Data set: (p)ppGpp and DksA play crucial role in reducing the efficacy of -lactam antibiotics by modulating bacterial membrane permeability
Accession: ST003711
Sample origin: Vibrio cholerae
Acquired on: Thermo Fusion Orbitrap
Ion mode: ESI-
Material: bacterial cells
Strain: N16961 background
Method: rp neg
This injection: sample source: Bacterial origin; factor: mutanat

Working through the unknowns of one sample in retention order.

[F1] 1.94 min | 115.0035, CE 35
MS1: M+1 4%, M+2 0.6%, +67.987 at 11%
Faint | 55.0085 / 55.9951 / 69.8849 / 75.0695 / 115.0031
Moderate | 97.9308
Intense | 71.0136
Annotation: Tentative composition C4H3O4-. Confidence 0.73.
Ranked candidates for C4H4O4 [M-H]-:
- Fumaric acid, O=C(O)C=CC(=O)O: 14%
- not listed: 86%
Peak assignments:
- 115.0031 precursor
- 71.0136 C3H3O2- (loss of CO2)

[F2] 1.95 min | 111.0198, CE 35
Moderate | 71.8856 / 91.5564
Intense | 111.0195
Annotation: Tentative composition C4H3N2O2-. May be an in-source fragment.

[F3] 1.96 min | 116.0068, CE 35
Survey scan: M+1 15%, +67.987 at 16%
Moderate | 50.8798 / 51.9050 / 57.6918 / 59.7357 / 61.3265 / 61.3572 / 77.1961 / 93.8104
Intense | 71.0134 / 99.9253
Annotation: Tentative composition C4H3O4-. What was isolated is the M+1 isotope of that ion.

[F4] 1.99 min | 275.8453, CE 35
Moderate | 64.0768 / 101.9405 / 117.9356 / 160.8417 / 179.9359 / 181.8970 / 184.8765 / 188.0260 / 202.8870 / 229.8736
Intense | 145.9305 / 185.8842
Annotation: Likely inorganic or metal-containing ion. Confidence 0.80. The spectrum may be mixed.

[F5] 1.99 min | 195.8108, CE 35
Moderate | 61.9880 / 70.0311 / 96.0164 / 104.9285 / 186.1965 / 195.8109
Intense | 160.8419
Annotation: Likely inorganic or metal-containing ion. Confidence 0.80.

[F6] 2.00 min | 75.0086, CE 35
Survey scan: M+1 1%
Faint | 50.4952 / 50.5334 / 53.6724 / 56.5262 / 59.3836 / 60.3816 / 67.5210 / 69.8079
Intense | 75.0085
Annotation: Ion formula C2H3O3-; adduct and structure open. A better scan would help confirm this.

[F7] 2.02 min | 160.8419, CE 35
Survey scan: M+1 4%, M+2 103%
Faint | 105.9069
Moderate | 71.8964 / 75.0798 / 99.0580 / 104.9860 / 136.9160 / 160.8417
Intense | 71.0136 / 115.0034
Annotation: Unassigned.

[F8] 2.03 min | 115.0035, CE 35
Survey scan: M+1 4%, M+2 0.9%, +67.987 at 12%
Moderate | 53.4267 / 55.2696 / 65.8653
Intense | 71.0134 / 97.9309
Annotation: [M-H]- of C4H4O4; best candidate, uncertain: Fumaric acid, O=C(O)C=CC(=O)O. Much of the strong signal is not assigned to this ion.

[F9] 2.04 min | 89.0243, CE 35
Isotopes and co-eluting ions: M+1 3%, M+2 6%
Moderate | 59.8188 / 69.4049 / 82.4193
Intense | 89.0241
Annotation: Ion formula C3H5O3-; adduct and structure open. A better scan would help confirm this.

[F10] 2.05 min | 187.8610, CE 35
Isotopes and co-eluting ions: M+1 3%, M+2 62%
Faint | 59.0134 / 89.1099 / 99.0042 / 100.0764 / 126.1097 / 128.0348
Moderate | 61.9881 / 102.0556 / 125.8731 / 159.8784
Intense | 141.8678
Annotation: Likely inorganic or metal-containing ion. Confidence 0.80.

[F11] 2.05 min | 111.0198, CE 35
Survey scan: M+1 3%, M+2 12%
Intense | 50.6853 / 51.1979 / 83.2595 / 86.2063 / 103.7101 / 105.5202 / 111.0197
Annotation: Tentative composition C4H3N2O2-. May be an in-source fragment. Much of the strong signal is not assigned to this ion.

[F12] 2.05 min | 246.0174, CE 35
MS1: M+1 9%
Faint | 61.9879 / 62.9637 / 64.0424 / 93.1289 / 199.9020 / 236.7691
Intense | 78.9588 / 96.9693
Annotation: Likely Pyridoxal 5'-phosphate, Cc1ncc(COP(=O)(O)O)c(C=O)c1O (C8H10NO6P, [M-H]-). Confidence 0.78.
Ranked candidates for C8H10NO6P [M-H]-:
- Pyridoxal 5'-phosphate, Cc1ncc(COP(=O)(O)O)c(C=O)c1O: 78%
- 2-(4-nitrophenyl)ethyl dihydrogen phosphate, O=[N+]([O-])c1ccc(CCOP(=O)(O)O)cc1: 7%
- not listed: 15%
Peak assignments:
- 96.9693 H2O4P- dihydrogen phosphate
- 78.9588 O3P- metaphosphate

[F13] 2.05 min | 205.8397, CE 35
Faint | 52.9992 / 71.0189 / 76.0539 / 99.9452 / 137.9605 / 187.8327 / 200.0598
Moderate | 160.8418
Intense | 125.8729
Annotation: Likely inorganic or metal-containing ion. Confidence 0.80.

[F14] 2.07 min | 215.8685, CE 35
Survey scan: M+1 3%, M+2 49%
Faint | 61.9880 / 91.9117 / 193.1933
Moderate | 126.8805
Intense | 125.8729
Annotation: Likely inorganic or metal-containing ion. Confidence 0.80.

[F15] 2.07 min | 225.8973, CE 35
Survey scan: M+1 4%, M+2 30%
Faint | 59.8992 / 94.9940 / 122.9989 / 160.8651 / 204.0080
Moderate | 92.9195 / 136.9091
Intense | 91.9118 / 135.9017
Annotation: Likely inorganic or metal-containing ion. Confidence 0.80.

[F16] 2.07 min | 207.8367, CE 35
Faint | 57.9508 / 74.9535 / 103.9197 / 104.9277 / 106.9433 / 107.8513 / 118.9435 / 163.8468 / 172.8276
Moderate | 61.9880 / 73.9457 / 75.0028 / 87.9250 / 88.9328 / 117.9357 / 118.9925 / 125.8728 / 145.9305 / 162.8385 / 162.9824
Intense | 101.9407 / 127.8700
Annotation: Likely inorganic or metal-containing ion. Confidence 0.80. The spectrum may be mixed.
